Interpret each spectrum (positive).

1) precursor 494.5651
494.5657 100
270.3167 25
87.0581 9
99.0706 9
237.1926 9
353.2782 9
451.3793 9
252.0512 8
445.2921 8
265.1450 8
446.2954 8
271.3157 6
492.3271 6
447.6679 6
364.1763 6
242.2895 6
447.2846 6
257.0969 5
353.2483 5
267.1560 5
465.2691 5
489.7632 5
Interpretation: Tentative composition C34H72N+. Observed at 472 s.

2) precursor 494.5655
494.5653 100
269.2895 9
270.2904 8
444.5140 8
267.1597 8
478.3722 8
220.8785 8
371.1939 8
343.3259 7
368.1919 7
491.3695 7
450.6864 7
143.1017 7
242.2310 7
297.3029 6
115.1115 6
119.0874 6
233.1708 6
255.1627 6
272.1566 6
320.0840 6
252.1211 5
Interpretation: Tentative composition C34H72N+. A better scan would help confirm this. Observed at 473 s.

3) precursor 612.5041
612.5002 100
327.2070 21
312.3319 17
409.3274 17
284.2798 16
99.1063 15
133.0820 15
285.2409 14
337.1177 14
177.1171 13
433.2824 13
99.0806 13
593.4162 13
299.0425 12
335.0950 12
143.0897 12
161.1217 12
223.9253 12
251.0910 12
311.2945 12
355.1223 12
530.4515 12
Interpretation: Tentative composition C32H70NO9+. A better scan would help confirm this. Observed at 476 s.

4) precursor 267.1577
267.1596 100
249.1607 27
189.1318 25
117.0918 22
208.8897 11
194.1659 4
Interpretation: Tentative composition C15H23O4+. A better scan would help confirm this. Observed at 504 s.

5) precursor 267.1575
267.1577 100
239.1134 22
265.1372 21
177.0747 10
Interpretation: Tentative composition C15H23O4+. A better scan would help confirm this. Observed at 506 s.

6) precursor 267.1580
267.1569 100 C15H23O4+ precursor
249.1503 23 C15H21O3+
221.1530 19 C14H21O2+
233.8973 19
207.2119 18
209.1169 16 C12H17O3+
222.1611 16
233.1669 10
Interpretation: Ion C15H23O4+, likely [M+H]+ of C15H22O4; structure open. Observed at 525 s.

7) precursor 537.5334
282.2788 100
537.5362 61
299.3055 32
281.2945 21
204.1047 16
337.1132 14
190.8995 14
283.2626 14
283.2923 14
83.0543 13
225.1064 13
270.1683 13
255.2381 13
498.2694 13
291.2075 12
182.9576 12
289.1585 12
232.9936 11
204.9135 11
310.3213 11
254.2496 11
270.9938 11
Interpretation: Composition C34H69N2O2+; not identified further. A better scan would help confirm this. Observed at 528 s.

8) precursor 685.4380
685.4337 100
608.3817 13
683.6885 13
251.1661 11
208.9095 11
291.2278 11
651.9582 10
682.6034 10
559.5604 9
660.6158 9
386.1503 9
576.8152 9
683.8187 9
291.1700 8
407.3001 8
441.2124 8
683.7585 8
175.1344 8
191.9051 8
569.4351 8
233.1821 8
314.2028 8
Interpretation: Tentative composition C42H63NaO4P+. This ion alone may not settle the call. Observed at 534 s.

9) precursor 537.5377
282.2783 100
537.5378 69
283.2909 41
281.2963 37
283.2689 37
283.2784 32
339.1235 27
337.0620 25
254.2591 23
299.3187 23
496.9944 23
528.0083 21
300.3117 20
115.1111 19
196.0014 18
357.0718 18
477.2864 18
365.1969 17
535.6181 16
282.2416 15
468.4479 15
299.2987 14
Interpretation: Tentative composition C34H69N2O2+. A better scan would help confirm this. Observed at 534 s.

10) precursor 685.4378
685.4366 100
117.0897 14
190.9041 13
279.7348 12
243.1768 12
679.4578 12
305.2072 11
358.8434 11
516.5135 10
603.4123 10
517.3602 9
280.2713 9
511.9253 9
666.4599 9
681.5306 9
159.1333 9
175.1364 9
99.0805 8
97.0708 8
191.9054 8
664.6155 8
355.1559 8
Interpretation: Tentative composition C42H63NaO4P+. This ion alone may not settle the call. Observed at 535 s.

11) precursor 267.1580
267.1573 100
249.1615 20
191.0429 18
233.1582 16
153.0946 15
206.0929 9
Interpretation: Tentative composition C15H23O4+. A better scan would help confirm this. Observed at 535 s.

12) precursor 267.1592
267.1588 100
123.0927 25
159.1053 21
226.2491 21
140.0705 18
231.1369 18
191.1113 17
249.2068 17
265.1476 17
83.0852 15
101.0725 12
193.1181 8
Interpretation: Tentative composition C15H23O4+. A better scan would help confirm this. Observed at 537 s.

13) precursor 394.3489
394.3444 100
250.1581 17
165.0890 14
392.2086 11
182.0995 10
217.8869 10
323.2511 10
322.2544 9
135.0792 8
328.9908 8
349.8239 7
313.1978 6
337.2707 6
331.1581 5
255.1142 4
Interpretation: Tentative composition C28H44N+. A better scan would help confirm this. Observed at 538 s.

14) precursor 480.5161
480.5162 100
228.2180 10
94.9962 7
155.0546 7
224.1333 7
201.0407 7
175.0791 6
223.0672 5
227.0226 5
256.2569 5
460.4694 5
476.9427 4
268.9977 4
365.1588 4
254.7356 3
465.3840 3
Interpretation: Tentative composition C32H66NO+. A better scan would help confirm this. Observed at 549 s.

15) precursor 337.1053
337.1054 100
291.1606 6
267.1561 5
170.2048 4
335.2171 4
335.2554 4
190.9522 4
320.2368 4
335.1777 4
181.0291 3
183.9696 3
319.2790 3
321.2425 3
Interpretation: Tentative composition C18H18NaO5+. This ion alone may not settle the call. Observed at 565 s.

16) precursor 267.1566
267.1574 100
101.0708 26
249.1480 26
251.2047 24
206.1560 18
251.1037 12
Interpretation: Tentative composition C15H23O4+. A better scan would help confirm this. Observed at 567 s.

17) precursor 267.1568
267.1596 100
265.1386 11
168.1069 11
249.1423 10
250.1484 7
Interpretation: Tentative composition C13H24NaO4+. A better scan would help confirm this. Observed at 571 s.

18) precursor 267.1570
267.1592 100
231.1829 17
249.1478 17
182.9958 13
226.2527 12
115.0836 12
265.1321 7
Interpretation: Tentative composition C15H23O4+. A better scan would help confirm this. Observed at 574 s.

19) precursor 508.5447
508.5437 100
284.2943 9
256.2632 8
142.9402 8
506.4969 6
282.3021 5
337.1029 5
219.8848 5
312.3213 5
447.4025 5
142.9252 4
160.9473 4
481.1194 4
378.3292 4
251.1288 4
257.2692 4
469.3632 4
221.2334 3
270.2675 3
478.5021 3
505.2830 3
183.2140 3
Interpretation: Tentative composition C34H70NO+. Observed at 581 s.

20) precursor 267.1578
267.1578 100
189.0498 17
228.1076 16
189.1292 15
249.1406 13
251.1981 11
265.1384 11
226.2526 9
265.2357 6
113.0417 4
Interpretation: Tentative composition C13H24NaO4+. A better scan would help confirm this. Observed at 589 s.

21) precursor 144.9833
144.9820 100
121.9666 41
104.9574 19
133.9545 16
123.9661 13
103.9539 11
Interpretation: Tentative composition C5H2N2NaS+. Observed at 591 s.

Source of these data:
Organism: Homo sapiens
Mass spectrometer: maXis
Study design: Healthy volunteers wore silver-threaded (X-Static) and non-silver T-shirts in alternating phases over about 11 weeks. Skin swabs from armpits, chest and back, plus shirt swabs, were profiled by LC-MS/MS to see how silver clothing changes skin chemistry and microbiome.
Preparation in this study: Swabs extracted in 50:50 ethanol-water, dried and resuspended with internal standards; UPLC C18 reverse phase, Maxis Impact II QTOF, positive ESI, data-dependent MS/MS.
Time: Week 11
Material: skin swab, upper back
Method: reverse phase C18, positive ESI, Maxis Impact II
Clinical group: healthy
Title: Lululemon clothes study
Accession: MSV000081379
